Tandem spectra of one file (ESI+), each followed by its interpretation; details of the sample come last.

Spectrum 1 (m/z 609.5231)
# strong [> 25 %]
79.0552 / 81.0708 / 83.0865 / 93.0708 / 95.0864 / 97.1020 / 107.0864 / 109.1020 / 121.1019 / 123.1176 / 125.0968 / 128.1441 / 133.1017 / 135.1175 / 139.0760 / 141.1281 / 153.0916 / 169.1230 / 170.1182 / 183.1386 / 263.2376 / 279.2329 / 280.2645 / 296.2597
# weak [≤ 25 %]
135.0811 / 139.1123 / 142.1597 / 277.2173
Ion formula probably C36H69N2O5+. Another ion of the same compound would help confirm this. Elutes at 8.3 min.
Peaks:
- m/z 296.2597 C18H34NO2+
- m/z 280.2645 C18H34NO+
- m/z 279.2329 C18H31O2+
- m/z 277.2173 C18H29O2+
- m/z 263.2376 C18H31O+
- m/z 183.1386 C11H19O2+
- m/z 170.1182 C9H16NO2+
- m/z 169.1230 C10H17O2+
- m/z 153.0916 C9H13O2+
- m/z 142.1597 C9H20N+
- m/z 141.1281 C9H17O+
- m/z 139.1123 C9H15O+
- m/z 139.0760 C8H11O2+
- m/z 135.1175 C10H15+
- m/z 135.0811 C9H11O+
- m/z 133.1017 C10H13+
- m/z 128.1441 C8H18N+
- m/z 125.0968 C8H13O+
- m/z 123.1176 C9H15+
- m/z 121.1019 C9H13+
- m/z 109.1020 C8H13+
- m/z 107.0864 C8H11+
- m/z 97.1020 C7H13+
- m/z 95.0864 C7H11+
- m/z 93.0708 C7H9+
- m/z 83.0865 C6H11+
- m/z 81.0708 C6H9+
- m/z 79.0552 C6H7+

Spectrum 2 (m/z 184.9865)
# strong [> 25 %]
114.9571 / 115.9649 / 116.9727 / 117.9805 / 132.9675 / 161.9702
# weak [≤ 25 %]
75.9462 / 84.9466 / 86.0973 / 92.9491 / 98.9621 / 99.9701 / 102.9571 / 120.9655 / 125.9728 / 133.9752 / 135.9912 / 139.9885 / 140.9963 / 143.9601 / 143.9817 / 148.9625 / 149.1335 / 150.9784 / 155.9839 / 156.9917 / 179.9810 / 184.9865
Likely inorganic or metal-containing ion. Elutes at 8.4 min.

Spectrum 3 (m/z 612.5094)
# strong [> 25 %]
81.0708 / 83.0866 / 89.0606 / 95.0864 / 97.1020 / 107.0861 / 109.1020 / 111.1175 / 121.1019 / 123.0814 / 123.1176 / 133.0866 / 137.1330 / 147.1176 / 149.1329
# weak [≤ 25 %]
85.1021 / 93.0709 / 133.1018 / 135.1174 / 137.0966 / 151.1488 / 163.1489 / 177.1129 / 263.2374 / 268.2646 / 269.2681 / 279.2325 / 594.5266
Ion C32H70NO9+, likely [M+NH4]+ of C32H66O9; structure open. This scan alone may not settle the call. Elutes at 8.4 min.
Peaks:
- m/z 279.2325 C18H31O2+
- m/z 268.2646 C17H34NO+
- m/z 263.2374 C18H31O+
- m/z 163.1489 C12H19+
- m/z 151.1488 C11H19+
- m/z 149.1329 C11H17+
- m/z 147.1176 C11H15+
- m/z 137.1330 C10H17+
- m/z 137.0966 C9H13O+
- m/z 135.1174 C10H15+
- m/z 133.1018 C10H13+
- m/z 123.1176 C9H15+
- m/z 123.0814 C8H11O+
- m/z 121.1019 C9H13+
- m/z 111.1175 C8H15+
- m/z 109.1020 C8H13+
- m/z 107.0861 C8H11+
- m/z 97.1020 C7H13+
- m/z 95.0864 C7H11+
- m/z 93.0709 C7H9+
- m/z 85.1021 C6H13+
- m/z 83.0866 C6H11+
- m/z 81.0708 C6H9+
Ranked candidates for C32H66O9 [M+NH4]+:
- CCCCCCCCCCCCCCCCOCCOCCOCCOCCOCCOCCOCCOCCO, p=43%
- none of these, p=57%

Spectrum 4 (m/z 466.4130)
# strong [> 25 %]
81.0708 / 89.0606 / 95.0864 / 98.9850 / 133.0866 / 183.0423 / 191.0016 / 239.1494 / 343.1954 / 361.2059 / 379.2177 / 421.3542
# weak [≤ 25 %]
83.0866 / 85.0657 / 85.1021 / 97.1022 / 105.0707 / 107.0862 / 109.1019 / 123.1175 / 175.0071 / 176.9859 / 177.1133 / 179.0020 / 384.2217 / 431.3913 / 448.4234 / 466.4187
By mass alone: 133.0866 C6H13O3+, 123.1175 C9H15+, 109.1019 C8H13+, 107.0862 C8H11+, 105.0707 C8H9+, 97.1022 C7H13+, 95.0864 C7H11+, 89.0606 C4H9O2+, 85.1021 C6H13+, 85.0657 C5H9O+, 83.0866 C6H11+, 81.0708 C6H9+. Often a marker: 133.0866 (polyethylene glycol unit), 89.0606 (polyethylene glycol unit); isomers are possible. Elutes at 8.4 min.

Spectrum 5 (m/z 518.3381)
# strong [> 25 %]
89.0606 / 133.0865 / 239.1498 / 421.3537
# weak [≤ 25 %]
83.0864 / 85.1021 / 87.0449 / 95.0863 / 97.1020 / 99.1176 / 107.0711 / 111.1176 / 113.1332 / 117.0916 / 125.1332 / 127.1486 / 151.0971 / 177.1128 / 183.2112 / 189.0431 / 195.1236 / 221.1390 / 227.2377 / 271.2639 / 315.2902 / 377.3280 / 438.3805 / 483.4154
[M+NH4]+ of C23H48O9S; probably CCCCCCCCCCCCCOCCOCCOCCOCCOCCOS(=O)(=O)O or a near isomer. Class: Organic sulfuric acids and derivatives. Elutes at 8.5 min.
Peaks:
- m/z 421.3537 C23H49O6+
- m/z 271.2639 C17H35O2+
- m/z 239.1498 C10H23O6+
- m/z 177.1128 C8H17O4+
- m/z 151.0971 C6H15O4+
- m/z 133.0865 C6H13O3+
- m/z 97.1020 C7H13+
- m/z 89.0606 C4H9O2+
- m/z 85.1021 C6H13+
Ranked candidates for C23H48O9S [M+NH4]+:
- CCCCCCCCCCCCCOCCOCCOCCOCCOCCOS(=O)(=O)O, p=70%
- none of these, p=30%

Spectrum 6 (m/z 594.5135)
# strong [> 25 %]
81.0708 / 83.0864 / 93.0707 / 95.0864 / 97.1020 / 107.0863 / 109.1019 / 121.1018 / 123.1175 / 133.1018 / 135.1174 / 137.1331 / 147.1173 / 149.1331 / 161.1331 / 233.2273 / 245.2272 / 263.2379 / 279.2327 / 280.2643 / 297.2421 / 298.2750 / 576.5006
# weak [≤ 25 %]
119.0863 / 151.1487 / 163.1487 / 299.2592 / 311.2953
Ion formula probably C36H68NO5+. Elutes at 8.5 min.
Peaks:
- m/z 576.5006 C36H66NO4+
- m/z 311.2953 C20H39O2+
- m/z 299.2592 C18H35O3+
- m/z 298.2750 C18H36NO2+
- m/z 280.2643 C18H34NO+
- m/z 279.2327 C18H31O2+
- m/z 263.2379 C18H31O+
- m/z 245.2272 C18H29+
- m/z 233.2273 C17H29+
- m/z 163.1487 C12H19+
- m/z 161.1331 C12H17+
- m/z 151.1487 C11H19+
- m/z 149.1331 C11H17+
- m/z 147.1173 C11H15+
- m/z 137.1331 C10H17+
- m/z 135.1174 C10H15+
- m/z 133.1018 C10H13+
- m/z 123.1175 C9H15+
- m/z 121.1018 C9H13+
- m/z 119.0863 C9H11+
- m/z 109.1019 C8H13+
- m/z 107.0863 C8H11+
- m/z 97.1020 C7H13+
- m/z 95.0864 C7H11+
- m/z 93.0707 C7H9+
- m/z 83.0864 C6H11+
- m/z 81.0708 C6H9+

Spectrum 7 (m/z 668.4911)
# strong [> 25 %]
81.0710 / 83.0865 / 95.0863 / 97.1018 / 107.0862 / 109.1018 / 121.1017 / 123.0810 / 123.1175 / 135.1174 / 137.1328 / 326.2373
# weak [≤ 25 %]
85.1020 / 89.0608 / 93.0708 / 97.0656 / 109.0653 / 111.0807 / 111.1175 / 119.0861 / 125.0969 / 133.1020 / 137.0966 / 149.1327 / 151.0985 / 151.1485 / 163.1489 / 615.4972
By mass alone: 163.1489 C12H19+, 151.1485 C11H19+, 151.0985 C7H11N4+, 149.1327 C11H17+, 137.1328 C10H17+, 137.0966 C9H13O+, 135.1174 C10H15+, 133.1020 C10H13+, 125.0969 C8H13O+, 123.1175 C9H15+, 123.0810 C8H11O+, 121.1017 C9H13+, 119.0861 C9H11+, 111.1175 C8H15+, 111.0807 C7H11O+, 109.1018 C8H13+, 109.0653 C7H9O+, 107.0862 C8H11+, 97.1018 C7H13+, 97.0656 C6H9O+, 95.0863 C7H11+, 93.0708 C7H9+, 89.0608 C4H9O2+, 85.1020 C6H13+, 83.0865 C6H11+, 81.0710 C6H9+. Often a marker: 89.0608 (polyethylene glycol unit); isomers are possible. Elutes at 8.5 min.

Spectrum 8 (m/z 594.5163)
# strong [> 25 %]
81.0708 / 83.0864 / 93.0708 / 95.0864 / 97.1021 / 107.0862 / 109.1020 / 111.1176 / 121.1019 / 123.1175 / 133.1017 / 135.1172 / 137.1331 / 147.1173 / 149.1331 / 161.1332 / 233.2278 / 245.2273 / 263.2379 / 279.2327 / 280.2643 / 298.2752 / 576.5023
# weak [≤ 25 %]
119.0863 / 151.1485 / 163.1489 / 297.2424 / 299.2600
By mass alone: 163.1489 C12H19+, 161.1332 C12H17+, 151.1485 C11H19+, 149.1331 C11H17+, 147.1173 C11H15+, 137.1331 C10H17+, 135.1172 C10H15+, 133.1017 C10H13+, 123.1175 C9H15+, 121.1019 C9H13+, 119.0863 C9H11+, 111.1176 C8H15+, 109.1020 C8H13+, 107.0862 C8H11+, 97.1021 C7H13+, 95.0864 C7H11+, 93.0708 C7H9+, 83.0864 C6H11+, 81.0708 C6H9+. Elutes at 8.5 min.

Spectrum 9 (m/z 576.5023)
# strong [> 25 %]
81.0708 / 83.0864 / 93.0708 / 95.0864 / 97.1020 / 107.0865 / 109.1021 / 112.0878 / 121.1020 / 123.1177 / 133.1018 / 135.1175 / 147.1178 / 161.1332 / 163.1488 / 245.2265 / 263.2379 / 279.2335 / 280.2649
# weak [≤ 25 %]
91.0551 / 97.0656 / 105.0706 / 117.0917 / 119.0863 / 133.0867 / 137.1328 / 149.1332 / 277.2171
Ion formula probably C36H66NO4+. Elutes at 8.5 min.
Peaks:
- m/z 280.2649 C18H34NO+
- m/z 279.2335 C18H31O2+
- m/z 277.2171 C18H29O2+
- m/z 263.2379 C18H31O+
- m/z 163.1488 C12H19+
- m/z 161.1332 C12H17+
- m/z 149.1332 C11H17+
- m/z 147.1178 C11H15+
- m/z 137.1328 C10H17+
- m/z 135.1175 C10H15+
- m/z 133.1018 C10H13+
- m/z 123.1177 C9H15+
- m/z 121.1020 C9H13+
- m/z 119.0863 C9H11+
- m/z 117.0917 C6H13O2+
- m/z 109.1021 C8H13+
- m/z 107.0865 C8H11+
- m/z 105.0706 C8H9+
- m/z 97.1020 C7H13+
- m/z 97.0656 C6H9O+
- m/z 95.0864 C7H11+
- m/z 93.0708 C7H9+
- m/z 91.0551 C7H7+
- m/z 83.0864 C6H11+
- m/z 81.0708 C6H9+

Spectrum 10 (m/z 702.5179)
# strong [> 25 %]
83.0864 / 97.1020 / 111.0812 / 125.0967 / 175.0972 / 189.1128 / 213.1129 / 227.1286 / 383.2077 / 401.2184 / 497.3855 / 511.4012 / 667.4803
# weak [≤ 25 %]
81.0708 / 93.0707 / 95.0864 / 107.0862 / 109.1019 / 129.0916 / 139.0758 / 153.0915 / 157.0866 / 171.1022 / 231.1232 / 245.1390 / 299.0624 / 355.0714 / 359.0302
Ion formula probably C38H72NO10+. Elutes at 8.5 min.
Peaks:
- m/z 667.4803 C38H67O9+
- m/z 511.4012 C30H55O6+
- m/z 497.3855 C29H53O6+
- m/z 401.2184 C20H33O8+
- m/z 383.2077 C20H31O7+
- m/z 245.1390 C12H21O5+
- m/z 231.1232 C11H19O5+
- m/z 227.1286 C12H19O4+
- m/z 213.1129 C11H17O4+
- m/z 189.1128 C9H17O4+
- m/z 175.0972 C8H15O4+
- m/z 171.1022 C9H15O3+
- m/z 157.0866 C8H13O3+
- m/z 153.0915 C9H13O2+
- m/z 139.0758 C8H11O2+
- m/z 129.0916 C7H13O2+
- m/z 125.0967 C8H13O+
- m/z 111.0812 C7H11O+
- m/z 109.1019 C8H13+
- m/z 107.0862 C8H11+
- m/z 97.1020 C7H13+
- m/z 95.0864 C7H11+
- m/z 93.0707 C7H9+
- m/z 83.0864 C6H11+
- m/z 81.0708 C6H9+

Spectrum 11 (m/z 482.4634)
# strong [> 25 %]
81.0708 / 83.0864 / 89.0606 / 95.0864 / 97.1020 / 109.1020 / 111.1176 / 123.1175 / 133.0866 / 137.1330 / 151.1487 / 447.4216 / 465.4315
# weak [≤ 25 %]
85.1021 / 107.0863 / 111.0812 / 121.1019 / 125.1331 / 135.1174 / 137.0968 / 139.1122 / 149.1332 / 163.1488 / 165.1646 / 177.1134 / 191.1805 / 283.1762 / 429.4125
By mass alone: 165.1646 C12H21+, 163.1488 C12H19+, 151.1487 C11H19+, 149.1332 C11H17+, 139.1122 C9H15O+, 137.1330 C10H17+, 137.0968 C9H13O+, 135.1174 C10H15+, 133.0866 C6H13O3+, 125.1331 C9H17+, 123.1175 C9H15+, 121.1019 C9H13+, 111.1176 C8H15+, 111.0812 C7H11O+, 109.1020 C8H13+, 107.0863 C8H11+, 97.1020 C7H13+, 95.0864 C7H11+, 89.0606 C4H9O2+, 85.1021 C6H13+, 83.0864 C6H11+, 81.0708 C6H9+. Often a marker: 133.0866 (polyethylene glycol unit), 89.0606 (polyethylene glycol unit); isomers are possible. Elutes at 8.5 min.

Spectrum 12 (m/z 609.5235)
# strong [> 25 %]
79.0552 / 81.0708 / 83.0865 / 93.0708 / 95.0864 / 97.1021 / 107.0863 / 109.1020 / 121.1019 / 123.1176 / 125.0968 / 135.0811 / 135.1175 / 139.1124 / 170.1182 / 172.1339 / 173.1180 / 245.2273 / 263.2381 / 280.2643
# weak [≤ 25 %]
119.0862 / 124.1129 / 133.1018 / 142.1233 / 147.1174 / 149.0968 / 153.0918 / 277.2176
Ranked ion formulas (unconfirmed): C36H69N2O5+, score 0.50. If C36H69N2O5+: fragment formulas: 280.2643 C18H34NO+, 277.2176 C18H29O2+, 263.2381 C18H31O+, 245.2273 C18H29+, 173.1180 C9H17O3+, 172.1339 C9H18NO2+, 170.1182 C9H16NO2+, 153.0918 C9H13O2+, 149.0968 C10H13O+, 147.1174 C11H15+, 142.1233 C8H16NO+, 139.1124 C9H15O+, 135.1175 C10H15+, 135.0811 C9H11O+, 133.1018 C10H13+, 125.0968 C8H13O+, 124.1129 C8H14N+, 123.1176 C9H15+, 121.1019 C9H13+, 119.0862 C9H11+, 109.1020 C8H13+, 107.0863 C8H11+, 97.1021 C7H13+, 95.0864 C7H11+, 93.0708 C7H9+, 83.0865 C6H11+, 81.0708 C6H9+, 79.0552 C6H7+. Elutes at 8.5 min.

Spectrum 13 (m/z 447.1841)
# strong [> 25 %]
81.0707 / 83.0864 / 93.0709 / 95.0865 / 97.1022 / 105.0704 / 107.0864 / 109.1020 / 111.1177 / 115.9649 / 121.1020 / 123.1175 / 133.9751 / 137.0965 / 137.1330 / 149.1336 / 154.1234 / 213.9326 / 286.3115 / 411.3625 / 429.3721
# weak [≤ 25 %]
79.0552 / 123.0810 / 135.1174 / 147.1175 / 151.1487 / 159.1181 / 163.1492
By mass alone: 163.1492 C12H19+, 159.1181 C12H15+, 154.1234 C9H16NO+, 151.1487 C11H19+, 149.1336 C11H17+, 147.1175 C11H15+, 137.1330 C10H17+, 137.0965 C9H13O+, 135.1174 C10H15+, 123.1175 C9H15+, 123.0810 C8H11O+, 121.1020 C9H13+, 111.1177 C8H15+, 109.1020 C8H13+, 107.0864 C8H11+, 105.0704 C8H9+, 97.1022 C7H13+, 95.0865 C7H11+, 93.0709 C7H9+, 83.0864 C6H11+, 81.0707 C6H9+, 79.0552 C6H7+. Elutes at 8.5 min.

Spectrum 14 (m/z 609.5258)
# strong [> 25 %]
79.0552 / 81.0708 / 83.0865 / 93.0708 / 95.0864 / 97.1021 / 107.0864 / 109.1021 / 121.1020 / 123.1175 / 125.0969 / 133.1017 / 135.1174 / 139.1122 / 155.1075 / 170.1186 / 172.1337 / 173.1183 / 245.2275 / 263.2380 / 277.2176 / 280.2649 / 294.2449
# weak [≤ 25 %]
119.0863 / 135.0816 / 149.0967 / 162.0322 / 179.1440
By mass alone: 173.1183 C9H17O3+, 170.1186 C9H16NO2+, 155.1075 C9H15O2+, 149.0967 C10H13O+, 139.1122 C9H15O+, 135.1174 C10H15+, 135.0816 C9H11O+, 133.1017 C10H13+, 125.0969 C8H13O+, 123.1175 C9H15+, 121.1020 C9H13+, 119.0863 C9H11+, 109.1021 C8H13+, 107.0864 C8H11+, 97.1021 C7H13+, 95.0864 C7H11+, 93.0708 C7H9+, 83.0865 C6H11+, 81.0708 C6H9+, 79.0552 C6H7+. Elutes at 8.6 min.

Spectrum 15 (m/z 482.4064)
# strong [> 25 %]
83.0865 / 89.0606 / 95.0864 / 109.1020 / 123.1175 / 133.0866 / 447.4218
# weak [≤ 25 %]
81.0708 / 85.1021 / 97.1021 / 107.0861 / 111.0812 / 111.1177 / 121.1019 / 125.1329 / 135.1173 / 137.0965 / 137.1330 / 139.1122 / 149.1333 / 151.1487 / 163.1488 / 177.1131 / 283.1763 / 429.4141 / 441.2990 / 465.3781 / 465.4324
Ion formula probably C25H56NO7+. The call may need more than this one scan. Elutes at 8.6 min.
Peaks:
- m/z 283.1763 C12H27O7+
- m/z 163.1488 C12H19+
- m/z 151.1487 C11H19+
- m/z 149.1333 C11H17+
- m/z 139.1122 C9H15O+
- m/z 137.1330 C10H17+
- m/z 137.0965 C9H13O+
- m/z 135.1173 C10H15+
- m/z 125.1329 C9H17+
- m/z 123.1175 C9H15+
- m/z 121.1019 C9H13+
- m/z 111.1177 C8H15+
- m/z 111.0812 C7H11O+
- m/z 109.1020 C8H13+
- m/z 107.0861 C8H11+
- m/z 97.1021 C7H13+
- m/z 95.0864 C7H11+
- m/z 85.1021 C6H13+
- m/z 83.0865 C6H11+
- m/z 81.0708 C6H9+
Ranked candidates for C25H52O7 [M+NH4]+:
- CCCCCCCCCCCCCOCCOCCOCCOCCOCCOCCO, p=16%
- CCCCCCCCCCCC(C)OCCOCCOCCOCCOCCOCCO (in silico), p=3%
- none of these, p=81%

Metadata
Organisms in the study include: Epicoccum, Bacillus
MS platform: Q Exactive
Preparation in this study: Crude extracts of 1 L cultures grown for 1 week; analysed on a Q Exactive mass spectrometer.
Material: crude extract of culture
Time: 1 week
Dataset: Florida Citrus Strains crude extracts - 02212020
